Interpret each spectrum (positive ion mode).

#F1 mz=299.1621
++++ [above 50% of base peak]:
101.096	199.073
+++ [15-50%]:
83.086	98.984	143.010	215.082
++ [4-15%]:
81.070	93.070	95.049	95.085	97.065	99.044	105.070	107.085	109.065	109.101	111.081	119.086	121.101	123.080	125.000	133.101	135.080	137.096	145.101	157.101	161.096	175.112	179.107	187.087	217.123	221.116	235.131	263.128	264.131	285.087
Tentatively Bis(2-butoxyethyl) hydrogen phosphate, CCCCOCCOP(=O)(O)OCCOCCCC (C12H27O6P, [M+H]+). Estimated probability 0.60. Eluted at 6.1 min.
Possible structures for C12H27O6P [M+H]+ (probability): 60% Bis(2-butoxyethyl) hydrogen phosphate, CCCCOCCOP(=O)(O)OCCOCCCC; 40% other

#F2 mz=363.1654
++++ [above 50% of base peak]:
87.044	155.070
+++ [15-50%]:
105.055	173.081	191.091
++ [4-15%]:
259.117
Tentatively CC(O)CC(=O)OC(C)CC(=O)OC(C)CC(=O)OC(C)CC(=O)O (C16H26O9, [M+H]+). Estimated probability 0.63. Eluted at 6.2 min.
Possible structures for C16H26O9 [M+H]+ (probability): 63% CC(O)CC(=O)OC(C)CC(=O)OC(C)CC(=O)OC(C)CC(=O)O; 37% other

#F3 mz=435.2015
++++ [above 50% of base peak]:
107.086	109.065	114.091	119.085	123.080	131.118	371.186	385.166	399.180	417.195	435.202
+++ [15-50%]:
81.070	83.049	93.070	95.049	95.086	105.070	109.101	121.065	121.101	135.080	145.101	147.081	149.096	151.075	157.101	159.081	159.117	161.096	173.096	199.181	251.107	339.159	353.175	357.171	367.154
Likely formula C23H30O8 ([M+H]+, ion C23H31O8+). A better scan would help confirm this. Estimated probability 0.79. Eluted at 6.2 min.

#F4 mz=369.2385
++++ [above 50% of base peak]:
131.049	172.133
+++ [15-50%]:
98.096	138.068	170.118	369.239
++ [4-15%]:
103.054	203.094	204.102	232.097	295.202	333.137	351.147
Likely Perindopril, CCCC(NC(C)C(=O)N1C(C(=O)O)CC2CCCCC21)C(=O)OCC or a close isomer (C19H32N2O5, [M+H]+). Estimated probability 0.77. Eluted at 6.1 min.
Possible structures for C19H32N2O5 [M+H]+ (probability): 77% Perindopril, CCCC(NC(C)C(=O)N1C(C(=O)O)CC2CCCCC21)C(=O)OCC; 4% CCCC(N)(C(=O)OCC)C(C)C(=O)N1C(C(=O)O)CC2CCCCC21; 4% CCCC(C(=O)OCC)N(C(=O)C1CC2CCCCC2N1)C(C)C(=O)O; 15% other

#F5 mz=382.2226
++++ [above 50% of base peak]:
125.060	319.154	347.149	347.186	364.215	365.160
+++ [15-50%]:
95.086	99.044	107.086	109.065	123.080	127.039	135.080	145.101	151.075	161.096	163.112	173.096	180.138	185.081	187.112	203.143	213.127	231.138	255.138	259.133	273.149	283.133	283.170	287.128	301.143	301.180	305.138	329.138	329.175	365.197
Ion formula C20H32NO6+; adduct and structure open. Estimated probability 0.96. Eluted at 6.0 min.

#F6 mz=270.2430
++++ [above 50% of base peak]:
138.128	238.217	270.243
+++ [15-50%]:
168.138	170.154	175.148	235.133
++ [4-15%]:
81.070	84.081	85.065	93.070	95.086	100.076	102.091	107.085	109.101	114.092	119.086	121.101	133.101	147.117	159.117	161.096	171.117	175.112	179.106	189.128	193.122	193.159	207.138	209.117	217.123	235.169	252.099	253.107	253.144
Likely formula C16H31NO2 ([M+H]+, ion C16H32NO2+). Estimated probability 0.83. Eluted at 6.2 min.

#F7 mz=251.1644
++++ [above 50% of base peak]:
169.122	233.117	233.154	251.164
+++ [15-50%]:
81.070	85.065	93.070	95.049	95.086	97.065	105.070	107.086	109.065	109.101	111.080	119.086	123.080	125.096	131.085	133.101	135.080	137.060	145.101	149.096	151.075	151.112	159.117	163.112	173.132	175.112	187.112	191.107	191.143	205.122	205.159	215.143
Likely formula C15H22O3 ([M+H]+, ion C15H23O3+). Estimated probability 0.83. Eluted at 6.4 min.

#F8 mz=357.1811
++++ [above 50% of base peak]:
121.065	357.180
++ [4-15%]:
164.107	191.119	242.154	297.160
Likely formula C20H24N2O4 ([M+H]+, ion C20H25N2O4+). Estimated probability 0.82. Eluted at 6.2 min.

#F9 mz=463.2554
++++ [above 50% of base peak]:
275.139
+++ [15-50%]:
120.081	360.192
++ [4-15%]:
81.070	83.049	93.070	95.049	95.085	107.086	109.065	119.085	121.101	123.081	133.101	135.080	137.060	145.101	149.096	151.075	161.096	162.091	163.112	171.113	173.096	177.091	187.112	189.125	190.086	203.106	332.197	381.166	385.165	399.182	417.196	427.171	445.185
Likely formula C23H34N4O6 ([M+H]+, ion C23H35N4O6+). A better scan would help confirm this. Estimated probability 0.86. Eluted at 6.0 min.

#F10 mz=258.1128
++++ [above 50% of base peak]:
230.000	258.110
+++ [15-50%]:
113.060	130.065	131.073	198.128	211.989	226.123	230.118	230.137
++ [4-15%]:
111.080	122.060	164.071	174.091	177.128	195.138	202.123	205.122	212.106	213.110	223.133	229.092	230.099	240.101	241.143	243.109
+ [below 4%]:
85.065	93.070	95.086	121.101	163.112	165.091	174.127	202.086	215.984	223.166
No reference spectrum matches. No formula scored well. Losses from the precursor: CO to 230.118, CH2O2 to 212.106. Small ions: 130.065 C9H8N+, 122.060 C7H8NO+, 113.060 C6H9O2+, 111.080 C7H11O+, 85.065 C5H9O+. Possible markers: 130.065 (indole methylene). Eluted at 6.4 min.

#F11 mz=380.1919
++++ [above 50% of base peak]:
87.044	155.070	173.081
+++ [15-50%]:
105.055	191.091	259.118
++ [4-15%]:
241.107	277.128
Likely CC(O)CC(=O)OC(C)CC(=O)OC(C)CC(=O)OC(C)CC(=O)O (C16H26O9, [M+NH4]+). Estimated probability 0.71. Eluted at 6.2 min.
Possible structures for C16H26O9 [M+NH4]+ (probability): 71% CC(O)CC(=O)OC(C)CC(=O)OC(C)CC(=O)OC(C)CC(=O)O; 29% other

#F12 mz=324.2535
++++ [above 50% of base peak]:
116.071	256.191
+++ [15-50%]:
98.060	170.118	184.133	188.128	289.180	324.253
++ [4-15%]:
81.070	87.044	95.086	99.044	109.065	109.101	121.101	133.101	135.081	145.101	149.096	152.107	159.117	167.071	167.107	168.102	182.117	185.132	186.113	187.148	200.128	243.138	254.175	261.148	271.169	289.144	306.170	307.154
Tentative composition C19H34NO3+. Estimated probability 0.82. Eluted at 6.4 min.

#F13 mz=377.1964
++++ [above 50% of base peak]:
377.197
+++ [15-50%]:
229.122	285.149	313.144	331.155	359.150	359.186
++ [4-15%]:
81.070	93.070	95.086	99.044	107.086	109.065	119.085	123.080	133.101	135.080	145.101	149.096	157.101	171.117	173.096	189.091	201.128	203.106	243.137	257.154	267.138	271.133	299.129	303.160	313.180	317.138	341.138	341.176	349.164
Likely formula C21H28O6 ([M+H]+, ion C21H29O6+). Estimated probability 0.80. Eluted at 6.4 min.
Possible structures for C21H28O6 [M+H]+ (probability): 7% C=C(C)C1CC=C(C(=O)OCC)CC(=O)CC2(C)CC(=O)C(CC(=O)C1)O2; 3% COC1=C(C)C2CC(=O)OC3CC4C(C)CC(=O)C(O)C4(C)C(C1=O)C32C; 90% other

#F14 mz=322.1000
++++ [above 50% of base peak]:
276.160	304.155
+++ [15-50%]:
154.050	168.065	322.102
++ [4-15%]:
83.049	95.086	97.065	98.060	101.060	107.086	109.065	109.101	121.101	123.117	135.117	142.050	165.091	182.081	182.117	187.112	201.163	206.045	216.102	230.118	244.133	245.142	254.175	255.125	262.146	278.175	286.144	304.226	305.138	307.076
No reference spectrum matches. No formula scored well. Small ions: 168.065 C8H10NO3+, 154.050 C7H8NO3+, 109.101 C8H13+, 101.060 C5H9O2+, 83.049 C5H7O+. Eluted at 6.2 min.

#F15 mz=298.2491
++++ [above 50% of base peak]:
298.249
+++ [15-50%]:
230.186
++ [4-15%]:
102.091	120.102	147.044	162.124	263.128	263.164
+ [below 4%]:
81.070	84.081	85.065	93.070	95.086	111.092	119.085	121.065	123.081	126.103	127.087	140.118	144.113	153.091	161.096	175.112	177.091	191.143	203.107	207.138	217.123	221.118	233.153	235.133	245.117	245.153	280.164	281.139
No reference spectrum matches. No formula scored well. Losses from the precursor: C5H8 to 230.186. Small ions: 162.124 C6H16N3O2+, 120.102 C5H14NO2+, 102.091 C5H12NO+, 85.065 C5H9O+, 84.081 C5H10N+. Possible markers: 84.081 (lysine or pipecolate immonium). Eluted at 6.4 min.

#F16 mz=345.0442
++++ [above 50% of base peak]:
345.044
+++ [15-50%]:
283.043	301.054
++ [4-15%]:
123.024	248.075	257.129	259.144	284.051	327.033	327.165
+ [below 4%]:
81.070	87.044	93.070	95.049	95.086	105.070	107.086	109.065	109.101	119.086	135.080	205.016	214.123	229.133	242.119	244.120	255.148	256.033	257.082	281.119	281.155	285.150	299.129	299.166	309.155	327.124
Tentative composition C17H11ClFN2O3+. A better scan would help confirm this. Estimated probability 0.72. Eluted at 6.3 min.

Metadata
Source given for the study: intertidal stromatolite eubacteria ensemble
Mass spectrometer: Q Exactive
Study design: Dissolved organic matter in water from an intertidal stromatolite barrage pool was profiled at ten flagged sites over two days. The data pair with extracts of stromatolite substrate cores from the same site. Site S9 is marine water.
Setting: stromatolite barrage pool
Method: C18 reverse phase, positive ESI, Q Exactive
Extract: methanol (100%)
Site: S8
Material: pool water (dissolved organic matter)
Title: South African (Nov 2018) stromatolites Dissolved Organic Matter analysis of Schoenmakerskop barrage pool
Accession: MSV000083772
